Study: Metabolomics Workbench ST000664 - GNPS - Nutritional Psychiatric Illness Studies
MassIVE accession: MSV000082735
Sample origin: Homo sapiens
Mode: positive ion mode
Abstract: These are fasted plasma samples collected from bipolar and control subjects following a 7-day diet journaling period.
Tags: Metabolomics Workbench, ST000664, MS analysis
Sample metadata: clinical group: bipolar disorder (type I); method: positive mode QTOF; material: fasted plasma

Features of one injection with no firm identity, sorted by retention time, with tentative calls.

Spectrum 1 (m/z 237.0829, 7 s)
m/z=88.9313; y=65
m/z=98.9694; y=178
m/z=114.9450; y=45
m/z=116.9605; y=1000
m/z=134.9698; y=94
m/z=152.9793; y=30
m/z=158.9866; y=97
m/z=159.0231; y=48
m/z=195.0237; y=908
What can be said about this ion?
Probably not a sample metabolite as such: calcium adduct ion, CaC8H21O3S+. A better scan would help confirm this.

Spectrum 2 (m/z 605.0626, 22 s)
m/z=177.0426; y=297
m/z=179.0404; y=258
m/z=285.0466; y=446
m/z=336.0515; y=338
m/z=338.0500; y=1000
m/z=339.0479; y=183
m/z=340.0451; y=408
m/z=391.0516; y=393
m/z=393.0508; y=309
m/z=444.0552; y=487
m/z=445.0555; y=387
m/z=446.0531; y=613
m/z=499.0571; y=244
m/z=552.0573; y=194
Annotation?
Likely inorganic or metal-containing ion. A better scan would help confirm this.

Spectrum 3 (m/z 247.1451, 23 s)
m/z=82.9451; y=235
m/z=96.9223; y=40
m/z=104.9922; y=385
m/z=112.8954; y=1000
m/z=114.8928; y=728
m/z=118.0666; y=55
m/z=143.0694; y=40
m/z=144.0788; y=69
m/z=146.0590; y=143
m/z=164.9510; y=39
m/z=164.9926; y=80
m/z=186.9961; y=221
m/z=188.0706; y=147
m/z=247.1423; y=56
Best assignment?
Best ion formula, uncertain: C14H19N2O2+. The call may need more than this one scan. Some main peaks are unassigned, so the spectrum may be mixed.

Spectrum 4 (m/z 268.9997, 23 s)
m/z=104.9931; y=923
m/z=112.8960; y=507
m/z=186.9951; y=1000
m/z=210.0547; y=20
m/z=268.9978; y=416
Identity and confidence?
Probably not a sample metabolite as such: salt cluster ion, C6H9O6Na4+.

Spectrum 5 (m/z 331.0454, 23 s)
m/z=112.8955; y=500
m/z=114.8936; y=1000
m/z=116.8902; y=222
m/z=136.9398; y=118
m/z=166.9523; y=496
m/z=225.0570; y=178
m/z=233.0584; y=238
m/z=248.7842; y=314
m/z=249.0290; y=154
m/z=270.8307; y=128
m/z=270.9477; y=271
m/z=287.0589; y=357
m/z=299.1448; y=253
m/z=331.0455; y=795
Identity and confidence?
Likely inorganic or metal-containing ion.

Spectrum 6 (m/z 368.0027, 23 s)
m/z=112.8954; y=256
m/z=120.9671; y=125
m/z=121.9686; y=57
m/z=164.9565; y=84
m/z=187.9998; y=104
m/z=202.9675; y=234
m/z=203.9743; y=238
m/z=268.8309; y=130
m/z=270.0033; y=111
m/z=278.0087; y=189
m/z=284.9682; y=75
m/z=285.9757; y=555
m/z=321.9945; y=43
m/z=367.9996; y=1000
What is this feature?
Likely inorganic or metal-containing ion.

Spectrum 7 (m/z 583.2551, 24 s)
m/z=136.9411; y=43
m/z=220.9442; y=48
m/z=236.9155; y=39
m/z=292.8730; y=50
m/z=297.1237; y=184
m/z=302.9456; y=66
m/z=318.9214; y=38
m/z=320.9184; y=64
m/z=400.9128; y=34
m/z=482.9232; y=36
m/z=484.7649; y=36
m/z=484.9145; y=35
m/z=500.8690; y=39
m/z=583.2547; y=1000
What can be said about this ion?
Best ion formula, uncertain: C33H35N4O6+. A better scan would help confirm this.

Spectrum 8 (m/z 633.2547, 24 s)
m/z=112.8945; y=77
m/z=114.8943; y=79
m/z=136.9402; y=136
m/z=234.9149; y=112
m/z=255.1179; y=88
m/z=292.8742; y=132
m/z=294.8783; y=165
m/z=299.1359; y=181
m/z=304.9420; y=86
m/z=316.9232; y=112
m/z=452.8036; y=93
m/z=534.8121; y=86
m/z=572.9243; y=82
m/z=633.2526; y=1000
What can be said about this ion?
Ion formula C33H37N4O9+; adduct and structure open. A better scan would help confirm this.

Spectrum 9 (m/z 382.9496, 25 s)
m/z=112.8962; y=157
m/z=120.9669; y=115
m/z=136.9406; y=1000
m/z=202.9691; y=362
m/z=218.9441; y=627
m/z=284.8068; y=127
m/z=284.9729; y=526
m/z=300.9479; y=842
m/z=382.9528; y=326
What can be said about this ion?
Likely inorganic or metal-containing ion.

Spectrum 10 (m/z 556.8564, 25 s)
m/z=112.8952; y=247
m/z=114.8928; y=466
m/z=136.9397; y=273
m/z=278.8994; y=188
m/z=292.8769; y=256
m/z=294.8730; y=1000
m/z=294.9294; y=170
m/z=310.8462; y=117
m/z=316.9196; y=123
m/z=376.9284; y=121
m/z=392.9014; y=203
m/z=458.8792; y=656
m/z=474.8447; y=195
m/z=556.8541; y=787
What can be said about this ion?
Likely inorganic or metal-containing ion.

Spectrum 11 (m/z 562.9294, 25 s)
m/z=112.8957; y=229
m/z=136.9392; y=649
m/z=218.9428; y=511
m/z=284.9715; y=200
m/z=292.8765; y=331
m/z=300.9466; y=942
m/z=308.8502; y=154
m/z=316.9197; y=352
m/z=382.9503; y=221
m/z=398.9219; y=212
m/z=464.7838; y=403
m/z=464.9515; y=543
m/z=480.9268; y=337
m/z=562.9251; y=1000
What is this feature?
Likely inorganic or metal-containing ion.

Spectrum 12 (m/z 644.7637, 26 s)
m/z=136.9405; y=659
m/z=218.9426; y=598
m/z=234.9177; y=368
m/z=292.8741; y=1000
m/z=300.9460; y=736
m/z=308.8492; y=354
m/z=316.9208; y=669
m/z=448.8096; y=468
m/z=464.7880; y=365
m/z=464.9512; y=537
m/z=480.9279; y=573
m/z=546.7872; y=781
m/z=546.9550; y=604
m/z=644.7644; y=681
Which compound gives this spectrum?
Likely inorganic or metal-containing ion.

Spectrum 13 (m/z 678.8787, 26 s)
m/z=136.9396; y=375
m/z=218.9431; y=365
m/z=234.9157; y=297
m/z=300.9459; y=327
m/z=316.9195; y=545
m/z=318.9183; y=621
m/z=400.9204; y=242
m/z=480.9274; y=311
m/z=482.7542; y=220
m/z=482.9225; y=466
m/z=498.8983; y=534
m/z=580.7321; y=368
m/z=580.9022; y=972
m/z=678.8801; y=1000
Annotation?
Likely inorganic or metal-containing ion.

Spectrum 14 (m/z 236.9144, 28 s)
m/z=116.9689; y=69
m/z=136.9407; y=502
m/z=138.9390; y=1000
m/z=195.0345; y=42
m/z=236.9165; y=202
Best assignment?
Likely inorganic or metal-containing ion. A better scan would help confirm this.

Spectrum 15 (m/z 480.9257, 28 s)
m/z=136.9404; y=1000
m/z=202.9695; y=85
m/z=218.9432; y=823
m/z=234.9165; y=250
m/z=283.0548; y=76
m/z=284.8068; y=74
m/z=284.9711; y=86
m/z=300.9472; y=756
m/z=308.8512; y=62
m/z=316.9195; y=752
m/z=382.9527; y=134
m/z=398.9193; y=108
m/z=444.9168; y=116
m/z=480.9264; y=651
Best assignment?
Likely inorganic or metal-containing ion.

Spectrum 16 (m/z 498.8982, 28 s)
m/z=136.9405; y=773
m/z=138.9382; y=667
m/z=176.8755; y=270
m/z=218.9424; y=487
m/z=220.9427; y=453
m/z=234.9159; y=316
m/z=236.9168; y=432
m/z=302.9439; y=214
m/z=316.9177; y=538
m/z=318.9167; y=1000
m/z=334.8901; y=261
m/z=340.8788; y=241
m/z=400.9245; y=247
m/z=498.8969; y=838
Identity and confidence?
Likely inorganic or metal-containing ion.

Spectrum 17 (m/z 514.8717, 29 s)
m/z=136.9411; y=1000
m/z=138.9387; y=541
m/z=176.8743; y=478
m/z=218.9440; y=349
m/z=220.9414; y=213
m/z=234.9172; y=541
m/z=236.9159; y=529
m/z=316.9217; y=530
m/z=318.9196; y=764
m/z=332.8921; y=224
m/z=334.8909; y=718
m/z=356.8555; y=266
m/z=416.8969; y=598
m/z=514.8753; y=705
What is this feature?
Likely inorganic or metal-containing ion.

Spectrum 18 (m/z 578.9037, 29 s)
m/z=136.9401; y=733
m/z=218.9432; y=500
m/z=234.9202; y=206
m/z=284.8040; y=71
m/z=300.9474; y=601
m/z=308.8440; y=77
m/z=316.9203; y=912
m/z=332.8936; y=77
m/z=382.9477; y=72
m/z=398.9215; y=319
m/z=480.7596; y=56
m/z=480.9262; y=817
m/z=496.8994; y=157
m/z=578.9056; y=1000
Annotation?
Likely inorganic or metal-containing ion.

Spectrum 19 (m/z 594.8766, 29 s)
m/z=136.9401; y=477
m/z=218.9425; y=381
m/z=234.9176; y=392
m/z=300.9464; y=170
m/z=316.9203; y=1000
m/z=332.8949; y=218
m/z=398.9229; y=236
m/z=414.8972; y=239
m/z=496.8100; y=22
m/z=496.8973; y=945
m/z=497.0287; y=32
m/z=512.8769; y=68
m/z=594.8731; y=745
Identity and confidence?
Likely inorganic or metal-containing ion.

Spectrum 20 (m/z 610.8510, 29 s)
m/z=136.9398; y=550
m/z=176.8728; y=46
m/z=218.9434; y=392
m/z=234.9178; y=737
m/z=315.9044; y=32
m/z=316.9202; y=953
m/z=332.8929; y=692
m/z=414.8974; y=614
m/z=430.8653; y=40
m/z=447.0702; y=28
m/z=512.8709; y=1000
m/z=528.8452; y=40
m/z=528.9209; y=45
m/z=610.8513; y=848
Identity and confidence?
Likely inorganic or metal-containing ion.

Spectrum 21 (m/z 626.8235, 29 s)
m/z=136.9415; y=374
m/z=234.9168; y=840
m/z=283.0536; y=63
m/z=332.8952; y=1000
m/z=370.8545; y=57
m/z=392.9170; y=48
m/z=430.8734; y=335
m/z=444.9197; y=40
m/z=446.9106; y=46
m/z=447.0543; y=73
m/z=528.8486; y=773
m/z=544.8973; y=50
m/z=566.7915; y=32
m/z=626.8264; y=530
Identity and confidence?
Likely inorganic or metal-containing ion.

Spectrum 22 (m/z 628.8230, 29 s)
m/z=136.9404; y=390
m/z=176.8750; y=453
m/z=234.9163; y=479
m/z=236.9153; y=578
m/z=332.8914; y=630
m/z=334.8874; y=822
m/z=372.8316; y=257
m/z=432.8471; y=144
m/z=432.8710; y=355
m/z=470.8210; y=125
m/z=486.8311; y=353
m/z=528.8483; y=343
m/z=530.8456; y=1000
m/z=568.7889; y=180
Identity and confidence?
Likely inorganic or metal-containing ion.

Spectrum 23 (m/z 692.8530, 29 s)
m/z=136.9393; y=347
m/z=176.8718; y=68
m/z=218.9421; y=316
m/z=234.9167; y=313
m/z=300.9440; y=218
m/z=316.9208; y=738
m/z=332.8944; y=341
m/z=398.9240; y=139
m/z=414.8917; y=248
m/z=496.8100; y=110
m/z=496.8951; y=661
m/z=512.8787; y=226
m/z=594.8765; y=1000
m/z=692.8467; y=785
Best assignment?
Likely inorganic or metal-containing ion.

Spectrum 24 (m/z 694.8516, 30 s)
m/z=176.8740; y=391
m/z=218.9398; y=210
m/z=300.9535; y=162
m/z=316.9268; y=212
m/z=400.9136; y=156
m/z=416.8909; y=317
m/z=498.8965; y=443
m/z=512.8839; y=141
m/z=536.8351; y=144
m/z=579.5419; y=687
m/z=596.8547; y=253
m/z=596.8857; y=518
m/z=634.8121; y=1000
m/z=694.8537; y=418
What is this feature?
Likely inorganic or metal-containing ion. A better scan would help confirm this.

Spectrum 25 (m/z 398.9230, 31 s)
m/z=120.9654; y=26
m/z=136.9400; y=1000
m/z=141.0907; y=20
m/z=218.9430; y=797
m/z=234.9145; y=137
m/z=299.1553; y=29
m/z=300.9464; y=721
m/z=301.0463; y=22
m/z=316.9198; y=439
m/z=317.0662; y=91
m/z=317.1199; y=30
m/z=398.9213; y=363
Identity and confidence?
Likely inorganic or metal-containing ion.

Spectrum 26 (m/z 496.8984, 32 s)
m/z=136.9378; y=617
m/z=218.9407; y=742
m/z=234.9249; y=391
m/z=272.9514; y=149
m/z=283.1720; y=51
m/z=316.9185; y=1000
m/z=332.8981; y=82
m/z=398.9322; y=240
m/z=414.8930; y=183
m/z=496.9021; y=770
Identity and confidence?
Likely inorganic or metal-containing ion.

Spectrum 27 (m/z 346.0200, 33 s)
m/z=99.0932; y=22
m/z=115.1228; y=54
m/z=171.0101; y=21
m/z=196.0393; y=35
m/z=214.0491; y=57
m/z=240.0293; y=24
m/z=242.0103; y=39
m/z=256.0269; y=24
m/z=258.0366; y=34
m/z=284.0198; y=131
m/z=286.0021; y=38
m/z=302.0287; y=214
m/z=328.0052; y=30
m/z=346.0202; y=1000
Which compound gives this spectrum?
Likely metal adduct ion.

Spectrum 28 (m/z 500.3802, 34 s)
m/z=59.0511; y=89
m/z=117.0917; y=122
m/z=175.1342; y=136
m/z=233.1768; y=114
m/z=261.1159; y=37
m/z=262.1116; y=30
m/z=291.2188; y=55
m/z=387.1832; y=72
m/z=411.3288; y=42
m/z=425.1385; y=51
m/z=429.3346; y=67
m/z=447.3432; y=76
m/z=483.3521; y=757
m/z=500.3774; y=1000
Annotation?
[M+NH4]+ of C24H50O9; a weak lead is PPG (8), CC(O)COC(C)COC(C)COC(C)COC(C)COC(C)COC(C)COC(C)CO or something close to it. Likely class: Organooxygen compounds. A better scan would help confirm this.
Peaks:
- 500.3774 C24H54NO9+ (precursor)
- 483.3521 C24H51O9+
- 233.1768 C15H23NO+•
- 175.1342 C9H19O3+
- 117.0917 C6H13O2+
Chance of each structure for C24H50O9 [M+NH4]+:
- PPG (8), CC(O)COC(C)COC(C)COC(C)COC(C)COC(C)COC(C)COC(C)CO, p=0.23
- something else, p=0.77

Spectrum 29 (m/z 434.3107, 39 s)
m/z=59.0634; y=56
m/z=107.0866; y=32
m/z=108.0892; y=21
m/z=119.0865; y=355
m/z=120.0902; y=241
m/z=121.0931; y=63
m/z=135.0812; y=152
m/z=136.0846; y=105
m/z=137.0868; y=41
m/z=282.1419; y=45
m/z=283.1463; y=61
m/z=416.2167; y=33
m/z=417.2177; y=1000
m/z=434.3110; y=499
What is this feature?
Small ions: 135.0812 C9H11O+, 119.0865 C9H11+. No formula scored well. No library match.
